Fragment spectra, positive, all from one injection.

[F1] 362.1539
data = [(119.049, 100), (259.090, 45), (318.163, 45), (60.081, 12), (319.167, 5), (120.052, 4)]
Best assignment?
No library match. Tentative formulas, best first: C18H24N3O3S+ (73% of fragment height). Losses from the precursor: CO2 to 318.163. By mass alone: 60.081 C3H10N+. Retention time: 2.2 min.

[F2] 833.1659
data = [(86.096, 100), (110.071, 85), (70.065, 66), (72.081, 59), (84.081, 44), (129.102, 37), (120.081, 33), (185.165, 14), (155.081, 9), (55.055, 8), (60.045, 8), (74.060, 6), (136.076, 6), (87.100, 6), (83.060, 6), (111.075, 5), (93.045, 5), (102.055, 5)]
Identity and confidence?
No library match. No formula scored well. By mass alone: 155.081 C7H11N2O2+, 136.076 C8H10NO+, 129.102 C6H13N2O+, 120.081 C8H10N+, 110.071 C5H8N3+, 93.045 C5H5N2+, 86.096 C5H12N+, 84.081 C5H10N+, 83.060 C4H7N2+, 74.060 C3H8NO+, 72.081 C4H10N+, 70.065 C4H8N+, 60.045 C2H6NO+, 55.055 C4H7+. Possible markers: 120.081 (phenylalanine immonium), 110.071 (histidine immonium), 86.096 (leucine or isoleucine immonium). Retention time: 4.4 min.

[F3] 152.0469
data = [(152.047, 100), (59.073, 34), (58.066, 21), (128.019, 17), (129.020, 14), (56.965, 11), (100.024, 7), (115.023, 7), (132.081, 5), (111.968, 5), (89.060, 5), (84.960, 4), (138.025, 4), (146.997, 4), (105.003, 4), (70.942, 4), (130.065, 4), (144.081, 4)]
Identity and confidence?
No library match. No formula scored well. By mass alone: 89.060 C4H9O2+, 58.066 C3H8N+. Retention time: 0.9 min.

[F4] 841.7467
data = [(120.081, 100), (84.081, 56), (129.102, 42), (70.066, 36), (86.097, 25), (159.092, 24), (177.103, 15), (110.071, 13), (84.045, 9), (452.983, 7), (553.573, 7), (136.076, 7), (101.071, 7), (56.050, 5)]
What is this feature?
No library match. No formula scored well. By mass alone: 159.092 C10H11N2+, 136.076 C8H10NO+, 129.102 C6H13N2O+, 120.081 C8H10N+, 110.071 C5H8N3+, 101.071 C4H9N2O+, 86.097 C5H12N+, 84.081 C5H10N+, 84.045 C4H6NO+, 70.066 C4H8N+. Possible markers: 159.092 (tryptophan immonium), 120.081 (phenylalanine immonium), 86.097 (leucine or isoleucine immonium). Retention time: 4.2 min.

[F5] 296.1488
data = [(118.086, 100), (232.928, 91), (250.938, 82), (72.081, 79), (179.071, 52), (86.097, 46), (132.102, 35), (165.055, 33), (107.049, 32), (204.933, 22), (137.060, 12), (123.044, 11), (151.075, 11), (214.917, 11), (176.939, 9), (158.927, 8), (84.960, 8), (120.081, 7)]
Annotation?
Ion C15H22NO5+, likely [M+H]+ of C15H21NO5; structure open. Estimated probability 0.78. Retention time: 2.1 min.
Peaks:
- 72.081: C4H10N+
- 86.097: C5H12N+
- 107.049: C7H7O+
- 118.086: C5H12NO2+
- 120.081: C8H10N+
- 123.044: C7H7O2+
- 132.102: C6H14NO2+
- 137.060: C8H9O2+
- 151.075: C9H11O2+
- 165.055: C9H9O3+
- 179.071: C10H11O3+

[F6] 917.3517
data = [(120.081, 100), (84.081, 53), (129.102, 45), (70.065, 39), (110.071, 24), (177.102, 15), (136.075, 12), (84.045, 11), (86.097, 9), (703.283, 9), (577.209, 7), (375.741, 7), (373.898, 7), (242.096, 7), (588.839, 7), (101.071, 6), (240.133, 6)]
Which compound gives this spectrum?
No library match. No formula scored well. By mass alone: 136.075 C8H10NO+, 129.102 C6H13N2O+, 120.081 C8H10N+, 110.071 C5H8N3+, 101.071 C4H9N2O+, 86.097 C5H12N+, 84.081 C5H10N+, 84.045 C4H6NO+, 70.065 C4H8N+. Possible markers: 120.081 (phenylalanine immonium), 110.071 (histidine immonium), 84.081 (lysine or pipecolate immonium). Retention time: 4.1 min.

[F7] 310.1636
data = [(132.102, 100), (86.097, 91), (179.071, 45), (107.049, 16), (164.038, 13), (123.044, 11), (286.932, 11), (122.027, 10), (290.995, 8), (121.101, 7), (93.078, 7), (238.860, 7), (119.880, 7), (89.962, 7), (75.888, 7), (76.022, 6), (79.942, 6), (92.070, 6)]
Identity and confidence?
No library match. Tentative formulas, best first: C16H24NO5+ (52% of fragment height). By mass alone: 132.102 C6H14NO2+, 121.101 C9H13+, 107.049 C7H7O+, 86.097 C5H12N+. Possible markers: 86.097 (leucine or isoleucine immonium). Retention time: 2.8 min.

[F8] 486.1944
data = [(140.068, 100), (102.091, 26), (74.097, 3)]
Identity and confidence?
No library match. Tentative formulas, best first: C20H33NNaO11+ (82% of fragment height). Top candidate: [M+Na]+ of C20H33NO11. If C20H33NNaO11+: fragment formulas: 140.068 C5H11NNaO2+, 102.091 C5H12NO+. Retention time: 2.0 min.
